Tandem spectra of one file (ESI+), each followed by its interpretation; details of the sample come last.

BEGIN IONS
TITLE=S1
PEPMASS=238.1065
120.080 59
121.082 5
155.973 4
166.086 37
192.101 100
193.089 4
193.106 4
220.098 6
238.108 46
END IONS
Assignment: Neutral losses: CH2O2 to 192.101. Small ions: 120.080 C8H10N+. Often a marker: 120.080 (phenylalanine immonium); isomers are possible. No formula scored well. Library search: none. RT 258 s.

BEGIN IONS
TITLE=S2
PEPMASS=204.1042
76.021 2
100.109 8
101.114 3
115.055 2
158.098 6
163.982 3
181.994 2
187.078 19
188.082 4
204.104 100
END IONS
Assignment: Neutral losses: NH3 to 187.078, CH2O2 to 158.098. Best ion formula, uncertain: C9H18NO2S+. The call may need more than this one scan. RT 258 s.

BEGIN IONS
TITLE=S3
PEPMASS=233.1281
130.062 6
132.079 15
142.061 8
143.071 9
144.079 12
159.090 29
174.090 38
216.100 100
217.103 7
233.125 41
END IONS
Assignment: Neutral losses: NH3 to 216.100. Tentatively Tryptophan ethyl ester, CCOC(=O)C(N)Cc1c[nH]c2ccccc12 or a related isomer (C13H16N2O2, [M+H]+). This scan alone may not settle the call. RT 259 s.
Candidates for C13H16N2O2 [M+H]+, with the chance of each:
  Tryptophan ethyl ester, CCOC(=O)C(N)Cc1c[nH]c2ccccc12 0.28
  ethyl 2-amino-3-(1H-indol-4-yl)propanoate, CCOC(=O)C(N)Cc1cccc2[nH]ccc12 0.03
  other 0.69

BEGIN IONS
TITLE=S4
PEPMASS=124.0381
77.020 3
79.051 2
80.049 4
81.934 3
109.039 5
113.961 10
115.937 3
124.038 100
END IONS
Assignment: Neutral losses: CO2 to 80.049. Small ions: 80.049 C5H6N+. No formula scored well. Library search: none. RT 260 s.

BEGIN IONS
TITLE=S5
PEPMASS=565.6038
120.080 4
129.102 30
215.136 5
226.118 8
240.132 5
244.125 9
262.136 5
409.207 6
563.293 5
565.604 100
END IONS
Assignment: Small ions: 129.102 C6H13N2O+, 120.080 C8H10N+. No formula scored well. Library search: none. RT 261 s.

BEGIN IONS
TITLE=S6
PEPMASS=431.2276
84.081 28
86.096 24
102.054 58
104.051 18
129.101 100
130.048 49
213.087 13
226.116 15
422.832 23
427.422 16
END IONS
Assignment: Small ions: 102.054 C4H8NO2+, 86.096 C5H12N+, 84.081 C5H10N+. Often a marker: 86.096 (leucine or isoleucine immonium), 84.081 (lysine or pipecolate immonium); isomers are possible. No formula scored well. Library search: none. RT 261 s.

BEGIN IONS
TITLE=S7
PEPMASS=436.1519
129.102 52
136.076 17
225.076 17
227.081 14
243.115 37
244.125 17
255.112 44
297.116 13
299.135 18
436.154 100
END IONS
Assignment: Small ions: 136.076 C8H10NO+. Often a marker: 136.076 (tyrosine immonium); isomers are possible. No formula scored well. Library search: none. RT 262 s.

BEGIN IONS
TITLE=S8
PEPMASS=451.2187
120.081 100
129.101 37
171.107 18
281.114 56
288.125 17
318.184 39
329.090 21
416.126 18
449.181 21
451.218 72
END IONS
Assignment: Best ion formula, uncertain: C21H31N4O7+. This scan alone may not settle the call. RT 262 s.

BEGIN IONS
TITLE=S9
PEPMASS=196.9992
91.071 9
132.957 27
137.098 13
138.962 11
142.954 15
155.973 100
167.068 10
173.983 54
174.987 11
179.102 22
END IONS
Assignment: Likely inorganic or metal-containing ion. RT 265 s.

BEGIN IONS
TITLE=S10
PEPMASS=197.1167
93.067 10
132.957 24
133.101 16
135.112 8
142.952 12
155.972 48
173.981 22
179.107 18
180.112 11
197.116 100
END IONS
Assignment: Neutral losses: CH2O2 + H2O to 133.101. Best ion formula, uncertain: C11H17O3+. RT 266 s.

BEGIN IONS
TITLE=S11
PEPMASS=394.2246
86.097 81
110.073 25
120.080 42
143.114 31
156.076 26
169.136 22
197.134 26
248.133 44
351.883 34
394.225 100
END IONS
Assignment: Small ions: 156.076 C6H10N3O2+, 120.080 C8H10N+, 86.097 C5H12N+. Often a marker: 120.080 (phenylalanine immonium), 86.097 (leucine or isoleucine immonium); isomers are possible. No formula scored well. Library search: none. RT 268 s.

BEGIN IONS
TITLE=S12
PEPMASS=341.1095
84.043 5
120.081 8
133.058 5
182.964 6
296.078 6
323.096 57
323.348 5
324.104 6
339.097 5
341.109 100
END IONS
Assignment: Composition C16H18N2NaO5+; not identified further. This ion alone may not settle the call. RT 272 s.

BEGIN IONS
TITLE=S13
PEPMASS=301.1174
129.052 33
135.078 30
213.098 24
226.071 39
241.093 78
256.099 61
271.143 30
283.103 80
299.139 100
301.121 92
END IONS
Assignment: No formula scored well. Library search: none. RT 273 s.

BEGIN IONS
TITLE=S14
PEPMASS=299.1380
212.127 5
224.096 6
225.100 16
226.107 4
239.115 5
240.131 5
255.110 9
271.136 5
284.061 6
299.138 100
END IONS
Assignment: Neutral losses: C2H4O2 to 239.115. Main product ions: 255.110 C15H15N2O2+, 225.100 C14H13N2O+. Best ion formula, uncertain: C17H19N2O3+. RT 278 s.

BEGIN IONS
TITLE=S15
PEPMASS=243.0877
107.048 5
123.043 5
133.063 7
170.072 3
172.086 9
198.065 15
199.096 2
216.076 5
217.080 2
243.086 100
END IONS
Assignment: Neutral losses: HCN to 216.076, CH3NO to 198.065. Assigned ions: 198.065 C11H8N3O+, 172.086 C10H10N3+. Tentatively lumichrome, Cc1cc2nc3[nH]c(=O)[nH]c(=O)c3nc2cc1C or a related isomer (C12H10N4O2, [M+H]+). RT 279 s.
Candidates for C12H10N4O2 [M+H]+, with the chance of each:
  lumichrome, Cc1cc2nc3[nH]c(=O)[nH]c(=O)c3nc2cc1C 0.36
  9,10-dimethylbenzo[g]pteridine-2,4-dione, Cc1cccc2nc3c(=O)[nH]c(=O)nc-3n(C)c12 0.07
  Cc1ccc(O)c(-n2cnc3c(=O)[nH]cnc32)c1 (in silico) 0.06
  other 0.51

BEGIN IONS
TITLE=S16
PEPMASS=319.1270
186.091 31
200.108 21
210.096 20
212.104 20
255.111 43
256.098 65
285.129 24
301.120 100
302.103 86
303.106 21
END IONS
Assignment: Neutral losses: CH2O2 + H2O to 255.111. Composition C16H19N2O5+; not identified further. This scan alone may not settle the call. RT 284 s.

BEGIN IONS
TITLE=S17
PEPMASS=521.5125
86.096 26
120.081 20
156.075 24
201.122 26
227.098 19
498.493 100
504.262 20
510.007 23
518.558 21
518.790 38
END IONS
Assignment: Small ions: 86.096 C5H12N+. Often a marker: 86.096 (leucine or isoleucine immonium); isomers are possible. No formula scored well. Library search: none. RT 286 s.

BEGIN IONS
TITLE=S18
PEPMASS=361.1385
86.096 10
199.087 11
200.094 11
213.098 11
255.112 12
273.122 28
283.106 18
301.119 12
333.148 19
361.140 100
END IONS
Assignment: Fragments: 283.106 C16H15N2O3+, 273.122 C15H17N2O3+, 255.112 C15H15N2O2+, 86.096 C5H12N+. Best ion formula, uncertain: C18H21N2O6+. RT 287 s.

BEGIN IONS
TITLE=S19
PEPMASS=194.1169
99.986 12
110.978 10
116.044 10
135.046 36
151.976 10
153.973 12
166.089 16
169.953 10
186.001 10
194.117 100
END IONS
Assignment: Best ion formula, uncertain: C11H16NO2+. RT 288 s.

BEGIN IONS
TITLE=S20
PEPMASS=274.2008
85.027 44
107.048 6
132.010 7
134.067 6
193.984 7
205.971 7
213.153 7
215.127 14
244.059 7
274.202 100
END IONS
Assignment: Neutral losses: C3H9N to 215.127. Small ions: 85.027 C4H5O2+. No formula scored well. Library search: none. RT 289 s.

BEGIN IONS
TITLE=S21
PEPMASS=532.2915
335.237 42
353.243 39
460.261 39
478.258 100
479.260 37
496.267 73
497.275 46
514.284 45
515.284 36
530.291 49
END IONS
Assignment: Neutral losses: 2 H2O to 496.267, 3 H2O to 478.258. Best ion formula, uncertain: C26H46NO8S+. This scan alone may not settle the call. RT 291 s.

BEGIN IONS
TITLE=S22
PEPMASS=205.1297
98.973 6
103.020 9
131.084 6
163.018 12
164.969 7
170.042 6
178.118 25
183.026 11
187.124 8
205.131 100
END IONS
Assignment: Neutral losses: HCN to 178.118. No formula scored well. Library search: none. RT 293 s.

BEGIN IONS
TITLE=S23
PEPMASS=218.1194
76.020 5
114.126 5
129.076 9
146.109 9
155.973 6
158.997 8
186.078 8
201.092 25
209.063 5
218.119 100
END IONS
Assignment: Neutral losses: NH3 to 201.092. Best ion formula, uncertain: C10H20NO2S+. The call may need more than this one scan. RT 295 s.

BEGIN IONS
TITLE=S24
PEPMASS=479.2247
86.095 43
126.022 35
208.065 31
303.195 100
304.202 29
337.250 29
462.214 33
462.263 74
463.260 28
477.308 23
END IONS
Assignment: Small ions: 86.095 C5H12N+. Often a marker: 86.095 (leucine or isoleucine immonium); isomers are possible. No formula scored well. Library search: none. RT 304 s.

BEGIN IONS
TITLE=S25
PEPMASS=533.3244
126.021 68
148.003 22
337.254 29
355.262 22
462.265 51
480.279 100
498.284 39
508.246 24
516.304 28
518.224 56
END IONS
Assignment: Neutral losses: H2O + NH3 to 498.284. Assigned ions: 498.284 C26H44NO6S+, 462.265 C26H40NO4S+, 126.021 C2H8NO3S+. Composition C26H49N2O7S+; not identified further. RT 314 s.

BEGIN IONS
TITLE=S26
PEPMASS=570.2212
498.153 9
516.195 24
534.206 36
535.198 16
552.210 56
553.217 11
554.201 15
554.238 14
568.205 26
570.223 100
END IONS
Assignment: Neutral losses: H2O to 552.210. No formula scored well. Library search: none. RT 321 s.

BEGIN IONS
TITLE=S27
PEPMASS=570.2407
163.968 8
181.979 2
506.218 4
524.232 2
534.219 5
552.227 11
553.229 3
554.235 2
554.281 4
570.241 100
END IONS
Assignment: Neutral losses: H2O to 552.227, 2 H2O to 534.219, CH2O2 to 524.232. No formula scored well. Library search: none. RT 328 s.

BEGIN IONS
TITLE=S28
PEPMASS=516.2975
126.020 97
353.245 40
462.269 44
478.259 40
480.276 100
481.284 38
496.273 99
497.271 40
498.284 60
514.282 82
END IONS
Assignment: Neutral losses: H2O to 498.284, 2 H2O to 480.276. Fragment formulas: 498.284 C26H44NO6S+, 480.276 C26H42NO5S+, 126.020 C2H8NO3S+. [M+H]+ of C26H45NO7S; probably taurohyocholic acid, CC(CCC(=O)NCCS(=O)(=O)O)C1CCC2C3C(O)C(O)C4CC(O)CCC4(C)C3CCC12C or a near isomer. Likely class: Steroids and steroid derivatives. RT 338 s.
Candidates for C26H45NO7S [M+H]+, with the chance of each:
  taurohyocholic acid, CC(CCC(=O)NCCS(=O)(=O)O)C1CCC2C3C(O)C(O)C4CC(O)CCC4(C)C3CCC12C 0.15
  CC(CCC(=O)NCCS(=O)(=O)O)C1CCC2C3CC(O)C4CC(O)CCC4(C)C3CC(O)C12C 0.05
  CC(CCC(=O)NCCS(=O)(=O)O)C1CCC2C3(O)CCC4CC(O)CCC4(C)C3CC(O)C12C 0.03
  other 0.77

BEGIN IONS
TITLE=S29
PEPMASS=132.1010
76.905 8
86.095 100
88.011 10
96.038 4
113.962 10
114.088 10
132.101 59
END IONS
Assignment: Neutral losses: CH2O2 to 86.095. C6H14NO2+; most likely C6H13NO2 as [M+H]+. No structure assigned. This scan alone may not settle the call. RT 338 s.
Candidates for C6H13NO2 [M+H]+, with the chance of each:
  Leucine, CC(C)CC(N)C(=O)O 0.40
  Isoleucine, CCC(C)C(N)C(=O)O 0.05
  other 0.55

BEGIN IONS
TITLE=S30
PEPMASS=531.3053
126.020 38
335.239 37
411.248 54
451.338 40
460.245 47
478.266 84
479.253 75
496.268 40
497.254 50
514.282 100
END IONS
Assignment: Neutral losses: H2O + NH3 to 496.268, HPO3 to 451.338. No formula scored well. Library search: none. RT 339 s.

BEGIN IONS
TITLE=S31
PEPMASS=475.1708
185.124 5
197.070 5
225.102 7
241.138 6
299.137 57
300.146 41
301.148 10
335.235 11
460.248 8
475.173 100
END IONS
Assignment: Neutral losses: C6H8O6 to 299.137. No formula scored well. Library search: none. RT 340 s.

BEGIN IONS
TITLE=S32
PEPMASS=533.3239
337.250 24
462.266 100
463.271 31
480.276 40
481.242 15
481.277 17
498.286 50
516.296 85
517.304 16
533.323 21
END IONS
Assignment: Neutral losses: NH3 to 516.296, H2O + NH3 to 498.286. Main product ions: 516.296 C26H46NO7S+, 498.286 C26H44NO6S+, 462.266 C26H40NO4S+. [M+NH4]+ of C26H45NO7S; probably Taurocholic acid, CC(CCC(=O)NCCS(=O)(=O)O)C1CCC2C3C(O)CC4CC(O)CCC4(C)C3CC(O)C12C or a near isomer. Likely class: Steroids and steroid derivatives. RT 349 s.
Candidates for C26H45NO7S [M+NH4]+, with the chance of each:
  Taurocholic acid, CC(CCC(=O)NCCS(=O)(=O)O)C1CCC2C3C(O)CC4CC(O)CCC4(C)C3CC(O)C12C 0.31
  CC(CCC(=O)NCCS(=O)(=O)O)C1CCC2C3(O)CCC4CC(O)CCC4(C)C3CC(O)C12C 0.09
  CC(CCC(=O)NCCS(=O)(=O)O)C1CCC2C3C(O)CC4CC(O)CCC4(C)C3(O)CCC12C 0.05
  CC1CC(O)CC2CC(O)C3C(CC(O)C4(C)C(C(C)CCC(=O)NCCS(=O)(=O)O)CCC34)C12 0.05
  CC(CCC(=O)NCCS(=O)(=O)O)C1C(O)CC2C3C(O)CC4CC(O)CCC4(C)C3CCC21C 0.04
  other 0.46

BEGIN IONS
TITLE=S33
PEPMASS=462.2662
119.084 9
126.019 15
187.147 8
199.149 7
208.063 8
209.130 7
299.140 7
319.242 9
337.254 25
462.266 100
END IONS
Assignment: Assigned ions: 337.254 C21H37OS+, 319.242 C24H31+. Best ion formula, uncertain: C26H40NO4S+. RT 350 s.

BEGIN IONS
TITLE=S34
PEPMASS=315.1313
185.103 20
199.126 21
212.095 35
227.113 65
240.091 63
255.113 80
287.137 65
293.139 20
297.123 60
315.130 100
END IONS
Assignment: No formula scored well. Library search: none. RT 356 s.

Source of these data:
Species: Mus musculus
Mass spectrometer: Bruker impact HD (Q-TOF)
Preparation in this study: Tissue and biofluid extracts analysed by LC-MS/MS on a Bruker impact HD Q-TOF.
Time: embryonic day 17.5
Dataset: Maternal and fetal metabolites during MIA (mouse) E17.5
